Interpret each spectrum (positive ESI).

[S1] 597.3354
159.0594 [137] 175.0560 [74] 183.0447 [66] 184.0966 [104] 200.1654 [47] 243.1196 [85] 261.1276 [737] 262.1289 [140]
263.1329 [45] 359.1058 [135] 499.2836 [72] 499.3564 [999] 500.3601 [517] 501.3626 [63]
Ion formula C27H54N2O8PS+; adduct and structure open. RT 8.0 min.

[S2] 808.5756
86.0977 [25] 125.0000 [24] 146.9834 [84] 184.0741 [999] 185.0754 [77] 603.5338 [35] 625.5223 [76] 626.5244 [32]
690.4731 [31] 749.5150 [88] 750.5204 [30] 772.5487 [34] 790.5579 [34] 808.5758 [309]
Best ion formula, uncertain: C46H81NO8P+. What was isolated is the M+2 isotope of that ion. Estimated probability 0.51. RT 8.1 min.

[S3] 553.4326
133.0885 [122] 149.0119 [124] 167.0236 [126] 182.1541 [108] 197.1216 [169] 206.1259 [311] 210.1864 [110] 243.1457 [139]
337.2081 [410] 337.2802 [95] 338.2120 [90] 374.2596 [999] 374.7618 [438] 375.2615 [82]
Best ion formula, uncertain: C29H61O9+. This ion alone may not settle the call. Some main peaks are unassigned, so the spectrum may be mixed. RT 8.1 min.

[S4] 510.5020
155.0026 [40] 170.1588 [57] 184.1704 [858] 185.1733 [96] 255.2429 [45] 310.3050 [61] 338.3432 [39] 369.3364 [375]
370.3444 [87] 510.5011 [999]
Ion C31H64N3O2+, likely [M+H]+ of C31H63N3O2; structure open. Estimated probability 0.88. RT 8.2 min.
Structure candidates for C31H63N3O2 [M+H]+, most likely first: CCCCCCCCCCCCCCCC(=O)NCCCCNCCCNC(=O)CCCCCCC (in silico), p=0.20; not listed, p=0.80

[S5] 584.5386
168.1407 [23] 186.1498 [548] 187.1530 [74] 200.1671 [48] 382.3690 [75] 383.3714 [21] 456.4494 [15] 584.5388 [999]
Tentative formulas, best first: C34H70N3O4+ (47% of fragment height). RT 8.5 min.

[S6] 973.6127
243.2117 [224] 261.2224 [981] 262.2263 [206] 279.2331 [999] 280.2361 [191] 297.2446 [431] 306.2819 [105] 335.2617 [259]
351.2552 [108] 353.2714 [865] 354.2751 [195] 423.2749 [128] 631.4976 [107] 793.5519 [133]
Neutral losses: C6H12O6 to 793.5519. RT 8.8 min.

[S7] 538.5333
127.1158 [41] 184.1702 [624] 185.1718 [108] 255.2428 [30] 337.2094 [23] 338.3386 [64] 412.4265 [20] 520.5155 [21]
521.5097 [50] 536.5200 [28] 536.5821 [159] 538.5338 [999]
Tentative formulas, best first: C33H68N3O2+ (32% of fragment height). RT 8.9 min.

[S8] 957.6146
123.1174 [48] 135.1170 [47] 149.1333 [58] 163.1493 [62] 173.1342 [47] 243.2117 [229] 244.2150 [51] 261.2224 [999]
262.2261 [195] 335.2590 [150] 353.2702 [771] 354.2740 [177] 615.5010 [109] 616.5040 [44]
Fragments with one fitting formula: 163.1493 C12H19+, 149.1333 C11H17+. RT 9.6 min.

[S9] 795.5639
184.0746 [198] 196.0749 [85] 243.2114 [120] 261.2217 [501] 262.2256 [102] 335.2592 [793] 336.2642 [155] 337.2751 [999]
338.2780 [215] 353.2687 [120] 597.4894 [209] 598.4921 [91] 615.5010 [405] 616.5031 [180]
Neutral losses: C6H12O6 to 615.5010. RT 9.6 min.

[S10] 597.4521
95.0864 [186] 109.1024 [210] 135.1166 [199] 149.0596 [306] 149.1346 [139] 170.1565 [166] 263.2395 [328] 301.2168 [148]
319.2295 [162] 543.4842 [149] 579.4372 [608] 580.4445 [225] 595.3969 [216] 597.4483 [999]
Fragments with one fitting formula: 109.1024 C8H13+, 95.0864 C7H11+. RT 9.9 min.

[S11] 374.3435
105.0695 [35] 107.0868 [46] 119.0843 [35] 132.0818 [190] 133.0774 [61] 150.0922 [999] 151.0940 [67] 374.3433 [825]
Best ion formula, uncertain: C25H44NO+. Estimated probability 0.53. RT 10.0 min.

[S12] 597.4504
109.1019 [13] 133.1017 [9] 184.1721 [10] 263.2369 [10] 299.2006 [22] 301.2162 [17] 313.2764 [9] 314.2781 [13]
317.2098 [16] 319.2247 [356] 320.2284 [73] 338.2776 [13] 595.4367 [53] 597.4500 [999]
Best ion formula, uncertain: C36H62NaO5+. Estimated probability 0.64. RT 10.2 min.
Structure candidates for C36H62O5 [M+Na]+, most likely first: CCC=CCC=CCC(O)CCCCCCCCC(=O)OC(CC=CCC=CCC)CCCCCCCCC(=O)O, p=0.10; CCC=CCCC(O)CC=CCCCCCCCC(=O)OC(CC=CCCCCCCCC(=O)O)CCC=CCC, p=0.05; not listed, p=0.85

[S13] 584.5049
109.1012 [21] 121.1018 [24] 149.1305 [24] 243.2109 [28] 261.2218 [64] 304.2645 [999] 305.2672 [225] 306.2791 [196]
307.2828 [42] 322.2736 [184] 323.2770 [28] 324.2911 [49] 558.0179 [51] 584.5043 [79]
Ion C38H66NO3+, likely [M+H]+ of C38H65NO3; structure open. Estimated probability 0.80. RT 10.3 min.
Structure candidates for C38H65NO3 [M+H]+, most likely first: CCC=CCC=CCC=CCCCCCCCC(=O)NCCOC(=O)CCCCCCCC=CCC=CCCCCC (in silico), p=0.11; not listed, p=0.89

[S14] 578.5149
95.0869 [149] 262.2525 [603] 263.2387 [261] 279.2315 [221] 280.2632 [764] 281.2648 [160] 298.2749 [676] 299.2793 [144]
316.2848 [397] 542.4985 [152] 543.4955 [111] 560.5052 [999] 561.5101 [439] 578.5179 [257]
Neutral losses: H2O to 560.5052. Ion formula C36H68NO4+; adduct and structure open. This scan alone may not settle the call. RT 10.3 min.

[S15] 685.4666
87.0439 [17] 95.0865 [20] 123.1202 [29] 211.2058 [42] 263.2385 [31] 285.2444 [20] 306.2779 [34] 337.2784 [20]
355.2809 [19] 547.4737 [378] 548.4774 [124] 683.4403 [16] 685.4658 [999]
Ion formula C39H66NaO8+; adduct and structure open. This ion alone may not settle the call. RT 10.4 min.

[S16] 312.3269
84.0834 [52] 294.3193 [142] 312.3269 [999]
Ion formula C20H42NO+; adduct and structure open. This scan alone may not settle the call. RT 10.4 min.

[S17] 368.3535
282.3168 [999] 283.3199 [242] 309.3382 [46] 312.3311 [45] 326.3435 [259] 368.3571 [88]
Neutral losses: C2H2O to 326.3435. Ion C23H46NO2+, likely [M+H]+ of C23H45NO2; structure open. Estimated probability 0.74. RT 10.5 min.

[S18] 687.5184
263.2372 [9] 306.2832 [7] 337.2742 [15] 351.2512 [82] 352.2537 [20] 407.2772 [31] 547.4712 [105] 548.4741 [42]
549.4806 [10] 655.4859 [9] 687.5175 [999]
Best ion formula, uncertain: C40H72NaO7+. This ion alone may not settle the call. Estimated probability 0.50. RT 10.6 min.

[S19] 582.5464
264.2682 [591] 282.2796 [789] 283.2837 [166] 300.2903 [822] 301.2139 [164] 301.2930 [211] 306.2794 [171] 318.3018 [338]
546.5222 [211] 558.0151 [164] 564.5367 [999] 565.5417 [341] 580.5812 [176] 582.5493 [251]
Neutral losses: H2O to 564.5367. Tentative formulas, best first: C36H72NO4+ (38% of fragment height). If right, neutral C36H71NO4, [M+H]+. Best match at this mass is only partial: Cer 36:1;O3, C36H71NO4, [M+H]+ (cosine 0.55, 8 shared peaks). RT 11.1 min.

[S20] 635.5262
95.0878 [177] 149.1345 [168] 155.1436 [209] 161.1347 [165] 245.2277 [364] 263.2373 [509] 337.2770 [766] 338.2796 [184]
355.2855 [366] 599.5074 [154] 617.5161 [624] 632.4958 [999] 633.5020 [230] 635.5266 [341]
Neutral losses: H2O to 617.5161, 2 H2O to 599.5074. Ion formula C39H71O6+; adduct and structure open. Estimated probability 0.99. RT 11.1 min.

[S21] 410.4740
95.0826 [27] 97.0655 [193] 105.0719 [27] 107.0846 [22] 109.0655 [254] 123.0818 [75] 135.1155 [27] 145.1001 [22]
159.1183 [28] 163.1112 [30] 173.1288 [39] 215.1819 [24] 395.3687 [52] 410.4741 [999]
Fragments with one fitting formula: 159.1183 C12H15+, 123.0818 C8H11O+, 109.0655 C7H9O+, 97.0655 C6H9O+. RT 11.3 min.

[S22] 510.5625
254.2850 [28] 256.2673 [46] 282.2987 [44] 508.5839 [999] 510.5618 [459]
Best ion formula, uncertain: C34H72NO+. This scan alone may not settle the call. Some main peaks are unassigned, so the spectrum may be mixed. RT 11.9 min.

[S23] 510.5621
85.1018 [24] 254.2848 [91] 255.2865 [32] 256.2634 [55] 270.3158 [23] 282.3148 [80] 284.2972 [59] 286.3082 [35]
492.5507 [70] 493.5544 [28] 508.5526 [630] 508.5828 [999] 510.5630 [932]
Best ion formula, uncertain: C34H72NO+. This spectrum alone may not be enough to confirm it. Some main peaks are unassigned, so the spectrum may be mixed. RT 12.9 min.

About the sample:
Source given for the study: food metagenome
Acquired on: maXis
Run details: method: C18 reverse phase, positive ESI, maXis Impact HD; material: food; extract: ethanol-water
Title: GFOP - Food - Plate1-26;28
MassIVE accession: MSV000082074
